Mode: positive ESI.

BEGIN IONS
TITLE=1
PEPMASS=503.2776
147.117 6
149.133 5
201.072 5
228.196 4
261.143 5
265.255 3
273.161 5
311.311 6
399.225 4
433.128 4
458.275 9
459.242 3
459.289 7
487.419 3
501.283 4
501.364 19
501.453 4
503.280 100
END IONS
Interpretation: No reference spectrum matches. No confident formula. Low-mass fragments fit 149.133 C11H17+, 147.117 C11H15+. RT = 586 s

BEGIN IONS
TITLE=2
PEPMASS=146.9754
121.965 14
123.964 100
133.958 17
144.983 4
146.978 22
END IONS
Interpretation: Likely inorganic or metal-containing ion. RT = 626 s

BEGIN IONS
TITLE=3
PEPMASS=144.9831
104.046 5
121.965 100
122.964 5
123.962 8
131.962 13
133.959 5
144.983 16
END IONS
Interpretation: Likely inorganic or metal-containing ion. RT = 590 s

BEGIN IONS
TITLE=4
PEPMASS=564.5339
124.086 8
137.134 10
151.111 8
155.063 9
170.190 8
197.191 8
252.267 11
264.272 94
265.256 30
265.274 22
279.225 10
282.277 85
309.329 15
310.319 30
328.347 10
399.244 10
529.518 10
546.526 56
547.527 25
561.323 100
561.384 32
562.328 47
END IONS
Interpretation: Composition C36H70NO3+; not identified further. Some main peaks are unassigned, so the spectrum may be mixed. RT = 597 s

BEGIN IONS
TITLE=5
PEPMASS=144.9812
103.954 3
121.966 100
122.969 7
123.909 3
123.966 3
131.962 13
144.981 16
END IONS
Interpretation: Likely inorganic or metal-containing ion. RT = 589 s

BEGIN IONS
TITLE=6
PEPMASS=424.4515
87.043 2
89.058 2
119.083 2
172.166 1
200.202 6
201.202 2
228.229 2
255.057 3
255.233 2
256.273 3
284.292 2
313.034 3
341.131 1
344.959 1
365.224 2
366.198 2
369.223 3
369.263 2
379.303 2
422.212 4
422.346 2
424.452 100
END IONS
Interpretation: Best ion formula, uncertain: C28H58NO+. RT = 598 s

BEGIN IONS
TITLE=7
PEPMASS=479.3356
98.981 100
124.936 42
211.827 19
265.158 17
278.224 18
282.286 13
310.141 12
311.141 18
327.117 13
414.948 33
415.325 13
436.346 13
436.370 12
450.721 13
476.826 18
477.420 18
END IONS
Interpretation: Best ion formula, uncertain: C26H48NaO6+. This scan alone may not settle the call. RT = 606 s

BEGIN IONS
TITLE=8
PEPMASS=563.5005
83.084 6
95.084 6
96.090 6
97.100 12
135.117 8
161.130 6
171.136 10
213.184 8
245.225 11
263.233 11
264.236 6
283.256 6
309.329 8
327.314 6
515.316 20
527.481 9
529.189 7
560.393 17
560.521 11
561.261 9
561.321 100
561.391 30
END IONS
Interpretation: Composition C36H67O4+; not identified further. This scan alone may not settle the call. Some main peaks are unassigned, so the spectrum may be mixed. RT = 620 s

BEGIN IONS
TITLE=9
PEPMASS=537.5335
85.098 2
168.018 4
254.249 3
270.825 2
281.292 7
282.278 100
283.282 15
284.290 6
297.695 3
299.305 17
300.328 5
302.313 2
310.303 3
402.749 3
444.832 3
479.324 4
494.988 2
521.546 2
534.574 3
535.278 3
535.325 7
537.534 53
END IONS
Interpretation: [M+H]+ of C34H68N2O2; a weak lead is N-[2-(hexadecanoylamino)ethyl]hexadecanamide, CCCCCCCCCCCCCCCC(=O)NCCNC(=O)CCCCCCCCCCCCCCC or something close to it. Class: Fatty Acyls. This scan alone may not settle the call. RT = 626 s.
Ranked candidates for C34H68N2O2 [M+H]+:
- N-[2-(hexadecanoylamino)ethyl]hexadecanamide, CCCCCCCCCCCCCCCC(=O)NCCNC(=O)CCCCCCCCCCCCCCC 59%
- none of these 41%

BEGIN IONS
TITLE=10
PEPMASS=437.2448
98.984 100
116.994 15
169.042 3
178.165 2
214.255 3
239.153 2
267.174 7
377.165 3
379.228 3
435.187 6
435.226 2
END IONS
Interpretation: Best ion formula, uncertain: C26H38KO3+. This ion alone may not settle the call. RT = 624 s

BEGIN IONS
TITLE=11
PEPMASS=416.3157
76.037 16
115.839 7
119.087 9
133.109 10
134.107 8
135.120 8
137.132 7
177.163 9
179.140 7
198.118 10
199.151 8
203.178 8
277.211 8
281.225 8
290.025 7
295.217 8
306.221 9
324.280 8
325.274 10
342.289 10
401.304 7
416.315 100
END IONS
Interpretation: Best ion formula, uncertain: C26H42NO3+. RT = 623 s

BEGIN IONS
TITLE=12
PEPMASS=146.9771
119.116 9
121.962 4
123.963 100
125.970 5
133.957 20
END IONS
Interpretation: Likely inorganic or metal-containing ion. RT = 618 s

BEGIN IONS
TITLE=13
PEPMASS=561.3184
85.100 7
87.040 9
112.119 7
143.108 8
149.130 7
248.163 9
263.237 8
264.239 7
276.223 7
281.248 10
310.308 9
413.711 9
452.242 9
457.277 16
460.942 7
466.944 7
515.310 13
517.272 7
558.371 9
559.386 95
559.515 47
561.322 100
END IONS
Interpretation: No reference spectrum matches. No confident formula. Mass differences fit CH2O2 to 515.310. Low-mass fragments fit 85.100 C6H13+. RT = 623 s

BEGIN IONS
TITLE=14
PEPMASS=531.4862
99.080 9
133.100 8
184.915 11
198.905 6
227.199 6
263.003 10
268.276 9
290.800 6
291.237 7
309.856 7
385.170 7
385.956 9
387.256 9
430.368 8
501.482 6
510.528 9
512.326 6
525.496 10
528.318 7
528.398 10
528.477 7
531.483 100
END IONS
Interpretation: Best ion formula, uncertain: C32H64N2NaO2+. This ion alone may not settle the call. RT = 582 s

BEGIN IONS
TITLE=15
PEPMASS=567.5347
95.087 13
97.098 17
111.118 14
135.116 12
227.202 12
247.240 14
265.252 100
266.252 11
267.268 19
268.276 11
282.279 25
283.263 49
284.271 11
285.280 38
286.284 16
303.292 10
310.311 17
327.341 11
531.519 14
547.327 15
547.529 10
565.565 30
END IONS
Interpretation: Best ion formula, uncertain: C36H71O4+. Class: Fatty Acyls. RT = 603 s

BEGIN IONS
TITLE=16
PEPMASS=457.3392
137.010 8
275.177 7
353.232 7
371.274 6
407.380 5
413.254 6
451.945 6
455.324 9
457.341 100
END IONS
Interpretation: Best ion formula, uncertain: C28H45N2O3+. This scan alone may not settle the call. RT = 582 s

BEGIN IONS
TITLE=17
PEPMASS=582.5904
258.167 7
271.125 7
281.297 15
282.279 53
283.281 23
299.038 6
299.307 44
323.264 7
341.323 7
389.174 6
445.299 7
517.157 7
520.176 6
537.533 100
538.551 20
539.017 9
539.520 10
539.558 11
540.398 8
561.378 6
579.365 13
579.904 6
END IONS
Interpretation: Best ion formula, uncertain: C36H76N3O2+. This scan alone may not settle the call. RT = 629 s.
Ranked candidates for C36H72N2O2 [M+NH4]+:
- N-[2-(hexadecanoylamino)ethyl]octadecanamide, CCCCCCCCCCCCCCCCCC(=O)NCCNC(=O)CCCCCCCCCCCCCCC 30%
- none of these 70%

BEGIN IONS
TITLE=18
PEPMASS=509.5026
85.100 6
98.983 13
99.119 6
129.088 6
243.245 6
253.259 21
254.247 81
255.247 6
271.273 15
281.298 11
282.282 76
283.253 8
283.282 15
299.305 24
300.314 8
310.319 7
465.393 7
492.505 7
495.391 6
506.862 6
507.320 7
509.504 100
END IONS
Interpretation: [M+H]+ of C32H64N2O2; a weak lead is N-[2-(tetradecanoylamino)ethyl]hexadecanamide, CCCCCCCCCCCCCCCC(=O)NCCNC(=O)CCCCCCCCCCCCC or something close to it. RT = 580 s

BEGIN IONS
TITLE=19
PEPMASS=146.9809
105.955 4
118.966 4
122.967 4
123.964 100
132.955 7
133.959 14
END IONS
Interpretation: Likely inorganic or metal-containing ion. RT = 601 s

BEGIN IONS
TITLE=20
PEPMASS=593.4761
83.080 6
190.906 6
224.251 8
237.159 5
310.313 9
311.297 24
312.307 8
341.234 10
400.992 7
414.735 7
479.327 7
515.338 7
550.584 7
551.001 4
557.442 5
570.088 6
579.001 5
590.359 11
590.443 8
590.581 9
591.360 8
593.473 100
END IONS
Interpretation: Best ion formula, uncertain: C36H65O6+. This scan alone may not settle the call. RT = 614 s

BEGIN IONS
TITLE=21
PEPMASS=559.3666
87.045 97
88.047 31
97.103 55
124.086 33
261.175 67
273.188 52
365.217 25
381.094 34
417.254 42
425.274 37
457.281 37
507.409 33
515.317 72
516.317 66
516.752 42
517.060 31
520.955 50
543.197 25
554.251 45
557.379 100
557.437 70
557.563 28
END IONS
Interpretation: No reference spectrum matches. No confident formula. Low-mass fragments fit 124.086 C6H10N3+, 87.045 C4H7O2+. RT = 610 s

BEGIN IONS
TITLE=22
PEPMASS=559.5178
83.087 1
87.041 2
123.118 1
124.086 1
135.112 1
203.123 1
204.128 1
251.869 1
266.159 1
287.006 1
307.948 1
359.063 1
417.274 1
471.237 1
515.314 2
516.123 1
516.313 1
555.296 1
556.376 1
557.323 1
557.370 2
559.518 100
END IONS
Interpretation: Best ion formula, uncertain: C34H68N2NaO2+. This ion alone may not settle the call. RT = 627 s

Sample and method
Species: Homo sapiens
Mass spectrometer: maXis
Study design: Untargeted LC-MS/MS metabolomics of fecal swab samples from a large citizen-science human gut cohort.
Sample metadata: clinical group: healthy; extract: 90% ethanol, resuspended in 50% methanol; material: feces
Dataset: AmericanGut3K dataset
Keywords: Fecal
